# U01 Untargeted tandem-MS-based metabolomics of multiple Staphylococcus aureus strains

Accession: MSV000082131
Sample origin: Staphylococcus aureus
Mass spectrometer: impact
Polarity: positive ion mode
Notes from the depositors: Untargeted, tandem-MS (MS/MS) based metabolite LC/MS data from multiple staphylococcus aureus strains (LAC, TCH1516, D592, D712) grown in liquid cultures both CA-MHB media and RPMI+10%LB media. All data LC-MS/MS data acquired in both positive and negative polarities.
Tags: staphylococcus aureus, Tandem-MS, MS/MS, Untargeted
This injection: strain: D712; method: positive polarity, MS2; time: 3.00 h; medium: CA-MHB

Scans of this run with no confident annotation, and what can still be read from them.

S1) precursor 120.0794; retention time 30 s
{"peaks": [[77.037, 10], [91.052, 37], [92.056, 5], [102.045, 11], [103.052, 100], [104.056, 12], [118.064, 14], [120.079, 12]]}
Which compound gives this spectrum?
Losses from the precursor: NH3 to 103.052. Small ions: 118.064 C8H8N+. Formula: undetermined. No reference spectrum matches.

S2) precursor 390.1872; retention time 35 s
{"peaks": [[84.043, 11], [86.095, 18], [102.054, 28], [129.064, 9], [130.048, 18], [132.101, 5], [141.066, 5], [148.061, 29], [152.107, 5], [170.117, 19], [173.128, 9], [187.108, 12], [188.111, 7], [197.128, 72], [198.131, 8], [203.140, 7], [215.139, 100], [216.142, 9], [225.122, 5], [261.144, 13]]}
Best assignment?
Tentatively Glu-Leu-Glu, CC(C)CC(NC(=O)C(N)CCC(=O)O)C(=O)NC(CCC(=O)O)C(=O)O or a related isomer (C16H27N3O8, [M+H]+).
Assigned peaks: 84.043 C4H6NO+; 86.095 C5H12N+; 102.054 C4H8NO2+; 130.048 C5H8NO3+; 132.101 C6H14NO2+; 141.066 C6H9N2O2+; 148.061 C5H10NO4+; 152.107 C9H14NO+; 170.117 C9H16NO2+; 173.128 C8H17N2O2+; 187.108 C8H15N2O3+; 197.128 C10H17N2O2+; 215.139 C10H19N2O3+; 225.122 C11H17N2O3+; 261.144 C11H21N2O5+
Chance of each structure for C16H27N3O8 [M+H]+: Glu-Leu-Glu, CC(C)CC(NC(=O)C(N)CCC(=O)O)C(=O)NC(CCC(=O)O)C(=O)O: 0.60; Glu-Ile-Glu, CCC(C)C(NC(=O)C(N)CCC(=O)O)C(=O)NC(CCC(=O)O)C(=O)O: 0.04; other: 0.36

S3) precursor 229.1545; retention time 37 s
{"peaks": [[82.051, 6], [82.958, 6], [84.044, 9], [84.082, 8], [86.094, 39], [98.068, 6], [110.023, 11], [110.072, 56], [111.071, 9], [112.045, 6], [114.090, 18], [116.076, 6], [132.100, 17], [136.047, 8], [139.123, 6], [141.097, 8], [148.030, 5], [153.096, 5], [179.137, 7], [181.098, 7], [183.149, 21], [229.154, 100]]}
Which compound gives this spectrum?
Ion formula probably C11H21N2O3+. Possibly formed in the source.
Assigned peaks: 84.044 C4H6NO+; 84.082 C5H10N+; 110.023 C5H4NO2+; 114.090 C6H12NO+; 132.100 C6H14NO2+ loss of C5H7NO; 139.123 C8H15N2+ loss of C3H6O3; 179.137 C7H19N2O3+ loss of C4H2; 183.149 C10H19N2O+ loss of CH2O2; 229.154 C11H21N2O3+ (precursor)

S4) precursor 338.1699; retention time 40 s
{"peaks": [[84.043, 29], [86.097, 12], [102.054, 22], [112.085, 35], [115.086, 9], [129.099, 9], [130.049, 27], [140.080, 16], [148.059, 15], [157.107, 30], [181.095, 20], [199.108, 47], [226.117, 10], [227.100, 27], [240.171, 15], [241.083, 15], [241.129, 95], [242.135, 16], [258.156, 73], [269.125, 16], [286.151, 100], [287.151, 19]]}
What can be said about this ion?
Small ions: 115.086 C5H11N2O+, 102.054 C4H8NO2+, 86.097 C5H12N+. Candidate ion formulas, none certain: C16H24N3O5+, score 0.12. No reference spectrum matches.

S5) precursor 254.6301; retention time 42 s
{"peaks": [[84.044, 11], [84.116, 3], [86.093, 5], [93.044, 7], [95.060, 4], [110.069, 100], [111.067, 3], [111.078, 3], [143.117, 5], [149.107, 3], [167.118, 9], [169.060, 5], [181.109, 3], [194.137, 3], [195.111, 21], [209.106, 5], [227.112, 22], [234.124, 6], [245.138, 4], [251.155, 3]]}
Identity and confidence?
Formula: undetermined. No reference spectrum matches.

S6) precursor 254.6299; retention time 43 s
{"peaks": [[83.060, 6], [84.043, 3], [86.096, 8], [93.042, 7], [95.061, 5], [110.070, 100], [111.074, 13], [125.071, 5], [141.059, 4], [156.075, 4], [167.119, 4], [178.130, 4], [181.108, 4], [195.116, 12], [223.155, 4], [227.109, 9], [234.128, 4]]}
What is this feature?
Formula: undetermined. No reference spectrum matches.

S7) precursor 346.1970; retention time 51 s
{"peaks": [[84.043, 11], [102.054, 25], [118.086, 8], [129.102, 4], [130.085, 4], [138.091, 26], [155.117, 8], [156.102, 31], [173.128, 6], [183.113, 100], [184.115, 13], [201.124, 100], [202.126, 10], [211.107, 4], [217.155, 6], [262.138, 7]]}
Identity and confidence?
Ion C15H28N3O6+, likely [M+H]+ of C15H27N3O6; structure open.
Assigned peaks: 84.043 C4H6NO+; 102.054 C4H8NO2+; 118.086 C5H12NO2+; 130.085 C6H12NO2+; 138.091 C8H12NO+; 155.117 C8H15N2O+; 156.102 C8H14NO2+; 173.128 C8H17N2O2+; 183.113 C9H15N2O2+; 201.124 C9H17N2O3+; 217.155 C10H21N2O3+; 262.138 C10H20N3O5+ loss of C5H8O
Chance of each structure for C15H27N3O6 [M+H]+: Glu-Val-Val, CC(C)C(NC(=O)C(NC(=O)C(N)CCC(=O)O)C(C)C)C(=O)O: 0.47; other: 0.53

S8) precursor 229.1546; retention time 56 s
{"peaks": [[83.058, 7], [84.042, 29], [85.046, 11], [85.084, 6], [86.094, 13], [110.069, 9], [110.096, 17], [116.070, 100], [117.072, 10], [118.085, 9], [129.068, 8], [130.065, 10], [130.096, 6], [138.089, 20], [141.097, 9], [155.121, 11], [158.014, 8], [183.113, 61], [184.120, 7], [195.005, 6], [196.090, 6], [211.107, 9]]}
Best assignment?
Ion C11H21N2O3+, likely [M+H]+ of C11H20N2O3; structure open. Class: Carboxylic acids and derivatives.
Assigned peaks: 110.096 C7H12N+; 116.070 C5H10NO2+; 118.085 C5H12NO2+; 130.065 C9H8N+ loss of C2H13NO3; 138.089 C8H12NO+ loss of C3H9NO2; 183.113 C9H15N2O2+ loss of C2H6O
